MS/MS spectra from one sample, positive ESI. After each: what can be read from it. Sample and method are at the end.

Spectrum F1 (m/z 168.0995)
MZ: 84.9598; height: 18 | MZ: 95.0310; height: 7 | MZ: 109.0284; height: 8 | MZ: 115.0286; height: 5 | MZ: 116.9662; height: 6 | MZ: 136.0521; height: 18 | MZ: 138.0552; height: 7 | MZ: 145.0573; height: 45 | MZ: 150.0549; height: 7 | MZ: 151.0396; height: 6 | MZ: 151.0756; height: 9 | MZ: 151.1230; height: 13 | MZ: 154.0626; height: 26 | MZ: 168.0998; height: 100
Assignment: Unassigned. RT 1.6 min.

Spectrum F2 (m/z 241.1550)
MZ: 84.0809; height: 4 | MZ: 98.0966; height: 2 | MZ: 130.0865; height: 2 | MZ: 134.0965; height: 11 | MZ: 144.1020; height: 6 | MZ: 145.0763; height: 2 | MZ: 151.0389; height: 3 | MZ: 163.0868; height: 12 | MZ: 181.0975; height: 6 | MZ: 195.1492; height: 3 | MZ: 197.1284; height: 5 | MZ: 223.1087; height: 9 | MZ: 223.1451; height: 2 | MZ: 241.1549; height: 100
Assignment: Ion C12H21N2O3+, likely [M+H]+ of C12H20N2O3; structure open. RT 1.6 min.
Ranked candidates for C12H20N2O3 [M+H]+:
  O=C(NC1(C(=O)O)CCCCC1)C1CCCN1, p=15%
  not listed, p=85%
Peak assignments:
  241.1549 = precursor
  223.1451 = C12H19N2O2+ loss of H2O
  197.1284 = C10H17N2O2+ loss of C2H4O
  195.1492 = C11H19N2O+ loss of CH2O2
  181.0975 = C9H13N2O2+ loss of C3H8O
  163.0868 = C9H11N2O+ loss of C3H10O2
  145.0763 = C9H9N2+ loss of C3H12O3
  144.1020 = C7H14NO2+ loss of C5H7NO
  134.0965 = C9H12N+
  130.0865 = C6H12NO2+
  98.0966 = C6H12N+
  84.0809 = C5H10N+

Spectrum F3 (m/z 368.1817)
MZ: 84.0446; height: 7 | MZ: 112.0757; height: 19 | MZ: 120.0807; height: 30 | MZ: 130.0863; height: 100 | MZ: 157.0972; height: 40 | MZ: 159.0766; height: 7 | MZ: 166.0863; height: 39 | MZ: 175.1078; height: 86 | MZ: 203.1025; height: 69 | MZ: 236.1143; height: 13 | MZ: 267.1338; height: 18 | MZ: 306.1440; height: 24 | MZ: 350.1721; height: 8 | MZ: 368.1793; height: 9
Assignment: Tentatively Thr-Thr-Phe, CC(O)C(N)C(=O)NC(C(=O)NC(Cc1ccccc1)C(=O)O)C(C)O or a related isomer (C17H25N3O6, [M+H]+). RT 1.6 min.
Ranked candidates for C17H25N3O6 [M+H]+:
  Thr-Thr-Phe, CC(O)C(N)C(=O)NC(C(=O)NC(Cc1ccccc1)C(=O)O)C(C)O, p=63%
  not listed, p=37%
Peak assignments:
  368.1793 = precursor
  350.1721 = C17H24N3O5+ loss of H2O
  306.1440 = C15H20N3O4+ loss of C2H6O2
  267.1338 = C13H19N2O4+
  236.1143 = C9H18NO6+
  203.1025 = C8H15N2O4+
  175.1078 = C7H15N2O3+
  166.0863 = C9H12NO2+
  159.0766 = C6H11N2O3+
  157.0972 = C7H13N2O2+
  130.0863 = C6H12NO2+
  120.0807 = C8H10N+
  112.0757 = C6H10NO+
  84.0446 = C4H6NO+

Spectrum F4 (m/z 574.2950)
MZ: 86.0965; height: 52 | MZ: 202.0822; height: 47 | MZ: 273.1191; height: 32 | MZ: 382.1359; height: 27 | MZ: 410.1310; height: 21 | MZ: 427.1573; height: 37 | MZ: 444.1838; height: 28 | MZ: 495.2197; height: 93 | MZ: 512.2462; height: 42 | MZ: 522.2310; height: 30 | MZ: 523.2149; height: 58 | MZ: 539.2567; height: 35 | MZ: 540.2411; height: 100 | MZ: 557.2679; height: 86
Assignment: Composition C22H40N9O9+; not identified further. This ion alone may not settle the call. RT 1.6 min.
Peak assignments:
  557.2679 = C22H37N8O9+ loss of NH3
  539.2567 = C22H35N8O8+ loss of H2O + NH3
  512.2462 = C21H34N7O8+ loss of CH6N2O
  495.2197 = C21H31N6O8+ loss of CH9N3O
  444.1838 = C16H26N7O8+
  427.1573 = C16H23N6O8+
  382.1359 = C15H20N5O7+
  202.0822 = C7H12N3O4+
  86.0965 = C5H12N+

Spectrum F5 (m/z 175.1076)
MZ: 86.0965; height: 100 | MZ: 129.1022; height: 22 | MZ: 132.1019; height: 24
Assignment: Tentatively 2-(carbamoylamino)-3-methylpentanoic acid, CCC(C)C(NC(N)=O)C(=O)O or a related isomer (C7H14N2O3, [M+H]+). Class: Carboxylic acids and derivatives. RT 1.7 min.
Ranked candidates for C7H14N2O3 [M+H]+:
  2-(carbamoylamino)-3-methylpentanoic acid, CCC(C)C(NC(N)=O)C(=O)O, p=40%
  CC(C)CC(NC(N)=O)C(=O)O, p=4%
  not listed, p=56%
Peak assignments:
  132.1019 = C6H14NO2+ loss of HNCO
  129.1022 = C6H13N2O+ loss of CH2O2
  86.0965 = C5H12N+ loss of C2H3NO3

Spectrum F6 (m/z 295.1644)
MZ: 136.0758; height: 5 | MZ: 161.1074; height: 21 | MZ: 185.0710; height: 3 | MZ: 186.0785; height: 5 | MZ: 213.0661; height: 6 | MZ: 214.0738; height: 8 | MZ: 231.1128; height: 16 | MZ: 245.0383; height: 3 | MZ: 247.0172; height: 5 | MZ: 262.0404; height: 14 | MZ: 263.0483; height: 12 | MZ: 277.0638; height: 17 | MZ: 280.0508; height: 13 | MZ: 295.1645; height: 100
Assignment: Composition C15H23N2O4+; not identified further. A better scan would help confirm this. RT 1.7 min.

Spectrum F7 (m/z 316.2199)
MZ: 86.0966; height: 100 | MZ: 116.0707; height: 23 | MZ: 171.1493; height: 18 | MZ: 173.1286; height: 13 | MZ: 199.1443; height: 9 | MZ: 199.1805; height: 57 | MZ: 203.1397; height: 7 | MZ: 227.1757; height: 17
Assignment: Small ions: 116.0707 C5H10NO2+, 86.0966 C5H12N+. Commonly read as 86.0966 (leucine or isoleucine immonium), though other structures fit. RT 1.7 min.

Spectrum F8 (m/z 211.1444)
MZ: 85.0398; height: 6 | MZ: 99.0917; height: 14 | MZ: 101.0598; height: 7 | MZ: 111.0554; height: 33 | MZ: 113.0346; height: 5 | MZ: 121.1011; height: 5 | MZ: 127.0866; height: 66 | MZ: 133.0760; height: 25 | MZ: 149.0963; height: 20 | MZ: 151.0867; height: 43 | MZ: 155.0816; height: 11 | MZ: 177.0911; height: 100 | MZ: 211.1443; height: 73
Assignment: Ion C11H19N2O2+, likely [M+H]+ of C11H18N2O2; structure open. RT 1.7 min.
Peak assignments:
  211.1443 = precursor
  155.0816 = C7H11N2O2+ loss of C4H8
  151.0867 = C8H11N2O+ loss of C3H8O
  149.0963 = C10H13O+ loss of CH6N2O
  133.0760 = C8H9N2+ loss of C3H10O2
  127.0866 = C6H11N2O+ loss of C5H8O
  121.1011 = C9H13+ loss of C2H6N2O2
  113.0346 = C4H5N2O2+ loss of C7H14
  111.0554 = C5H7N2O+
  101.0598 = C5H9O2+
  99.0917 = C5H11N2+
  85.0398 = C3H5N2O+

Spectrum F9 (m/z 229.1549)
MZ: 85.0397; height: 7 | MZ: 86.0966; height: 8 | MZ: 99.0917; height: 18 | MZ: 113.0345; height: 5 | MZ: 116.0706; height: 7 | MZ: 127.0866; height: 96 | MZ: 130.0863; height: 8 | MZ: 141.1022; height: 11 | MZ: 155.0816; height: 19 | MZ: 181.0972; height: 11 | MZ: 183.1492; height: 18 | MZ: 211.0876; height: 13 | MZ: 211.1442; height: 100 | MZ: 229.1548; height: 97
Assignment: Ion C11H21N2O3+, likely [M+H]+ of C11H20N2O3; structure open. A better scan would help confirm this. RT 1.8 min.
Ranked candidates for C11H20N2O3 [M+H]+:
  CC(C)CC1NC(=O)C(CCCO)NC1=O (in silico), p=8%
  5S-hydroxynorvaline-S-Ile, CCC(C)C1NC(=O)C(CCCO)NC1=O, p=4%
  not listed, p=88%
Peak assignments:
  229.1548 = precursor
  211.1442 = C11H19N2O2+ loss of H2O
  183.1492 = C10H19N2O+ loss of CH2O2
  181.0972 = C9H13N2O2+ loss of C2H8O
  155.0816 = C7H11N2O2+ loss of C4H10O
  141.1022 = C7H13N2O+ loss of C4H8O2
  130.0863 = C6H12NO2+ loss of C5H9NO
  127.0866 = C6H11N2O+
  116.0706 = C5H10NO2+
  113.0345 = C4H5N2O2+
  99.0917 = C5H11N2+
  86.0966 = C5H12N+
  85.0397 = C3H5N2O+

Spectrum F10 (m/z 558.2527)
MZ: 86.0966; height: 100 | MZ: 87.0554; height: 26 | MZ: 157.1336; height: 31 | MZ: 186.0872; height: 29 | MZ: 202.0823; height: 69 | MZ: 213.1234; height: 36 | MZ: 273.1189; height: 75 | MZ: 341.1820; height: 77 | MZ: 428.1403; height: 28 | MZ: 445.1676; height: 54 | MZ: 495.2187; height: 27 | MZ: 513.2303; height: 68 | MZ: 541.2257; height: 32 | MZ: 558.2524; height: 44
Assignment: Losses from the precursor: NH3 to 541.2257, CH3NO to 513.2303. Small ions: 87.0554 C3H7N2O+, 86.0966 C5H12N+. Ranked ion formulas (unconfirmed): C21H40N3O14+ 0.38. RT 1.8 min.

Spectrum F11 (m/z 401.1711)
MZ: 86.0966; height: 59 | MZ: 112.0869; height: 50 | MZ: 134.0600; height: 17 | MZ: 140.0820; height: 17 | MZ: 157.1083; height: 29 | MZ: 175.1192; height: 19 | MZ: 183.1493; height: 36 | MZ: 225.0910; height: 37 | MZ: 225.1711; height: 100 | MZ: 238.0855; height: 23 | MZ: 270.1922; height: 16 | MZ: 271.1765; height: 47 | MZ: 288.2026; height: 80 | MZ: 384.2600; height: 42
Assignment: Small ions: 157.1083 C6H13N4O+, 112.0869 C5H10N3+, 86.0966 C5H12N+. Commonly read as 86.0966 (leucine or isoleucine immonium), though other structures fit. RT 1.8 min.

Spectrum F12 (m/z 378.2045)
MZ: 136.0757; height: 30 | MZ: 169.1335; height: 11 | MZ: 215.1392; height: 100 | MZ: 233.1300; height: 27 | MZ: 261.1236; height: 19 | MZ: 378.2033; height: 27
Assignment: Likely Tyr-Pro-Val, CC(C)C(NC(=O)C1CCCN1C(=O)C(N)Cc1ccc(O)cc1)C(=O)O or a close isomer (C19H27N3O5, [M+H]+). RT 1.8 min.
Ranked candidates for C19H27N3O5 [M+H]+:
  Tyr-Pro-Val, CC(C)C(NC(=O)C1CCCN1C(=O)C(N)Cc1ccc(O)cc1)C(=O)O, p=73%
  not listed, p=27%
Peak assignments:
  378.2033 = precursor
  261.1236 = C14H17N2O3+
  215.1392 = C10H19N2O3+
  169.1335 = C9H17N2O+
  136.0757 = C8H10NO+

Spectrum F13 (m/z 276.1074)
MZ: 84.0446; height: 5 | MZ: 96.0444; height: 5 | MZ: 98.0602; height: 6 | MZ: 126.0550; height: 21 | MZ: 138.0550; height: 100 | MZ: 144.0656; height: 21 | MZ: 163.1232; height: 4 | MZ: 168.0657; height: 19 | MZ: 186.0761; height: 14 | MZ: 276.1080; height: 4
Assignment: Likely N-Acetylmuramic Acid, CC(=O)NC1C(O)OC(CO)C(O)C1OC(C)C(=O)O (C11H19NO8, [M+H-H2O]+). RT 1.8 min.
Ranked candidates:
  N-Acetylmuramic Acid, CC(=O)NC1C(O)OC(CO)C(O)C1OC(C)C(=O)O as [M+H-H2O]+, p=77%
  CC(O)=NC1C2OCC(O2)C(O)C1OC(C)C(=O)O as [M+H]+, p=13%
  not listed, p=10%
Peak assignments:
  276.1080 = precursor
  186.0761 = C8H12NO4+ loss of C3H6O3
  168.0657 = C8H10NO3+
  144.0656 = C6H10NO3+
  138.0550 = C7H8NO2+
  126.0550 = C6H8NO2+
  98.0602 = C5H8NO+
  96.0444 = C5H6NO+
  84.0446 = C4H6NO+

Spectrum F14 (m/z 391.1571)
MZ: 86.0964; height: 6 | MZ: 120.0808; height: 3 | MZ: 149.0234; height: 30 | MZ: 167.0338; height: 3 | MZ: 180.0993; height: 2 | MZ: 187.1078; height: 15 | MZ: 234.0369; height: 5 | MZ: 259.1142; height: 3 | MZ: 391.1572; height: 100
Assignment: Small ions: 120.0808 C8H10N+, 86.0964 C5H12N+. Commonly read as 86.0964 (leucine or isoleucine immonium), though other structures fit. RT 1.9 min.

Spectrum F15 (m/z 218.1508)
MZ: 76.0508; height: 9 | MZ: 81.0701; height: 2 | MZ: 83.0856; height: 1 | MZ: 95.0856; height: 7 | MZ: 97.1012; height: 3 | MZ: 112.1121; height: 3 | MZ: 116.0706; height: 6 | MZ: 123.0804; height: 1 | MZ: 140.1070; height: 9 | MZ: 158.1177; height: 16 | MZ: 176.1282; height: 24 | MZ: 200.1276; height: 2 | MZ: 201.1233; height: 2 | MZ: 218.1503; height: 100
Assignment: Tentative composition C9H20N3O3+. RT 1.9 min.
Peak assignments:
  218.1503 = precursor
  201.1233 = C9H17N2O3+ loss of NH3
  176.1282 = C8H18NO3+ loss of CH2N2
  158.1177 = C8H16NO2+ loss of CH4N2O
  140.1070 = C8H14NO+ loss of CH6N2O2
  123.0804 = C8H11O+ loss of CH9N3O2
  116.0706 = C5H10NO2+
  112.1121 = C7H14N+
  97.1012 = C7H13+
  95.0856 = C7H11+
  83.0856 = C6H11+
  81.0701 = C6H9+

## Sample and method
Source: Amycolatopsis
Mass spectrometer: Q-Exactive
Study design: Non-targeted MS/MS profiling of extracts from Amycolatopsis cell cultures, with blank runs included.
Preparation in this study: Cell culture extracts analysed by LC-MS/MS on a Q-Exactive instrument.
Method: Q-Exactive LC-MS/MS
Material: cell culture extract
Study: Amycolatopsis Extracts
Repository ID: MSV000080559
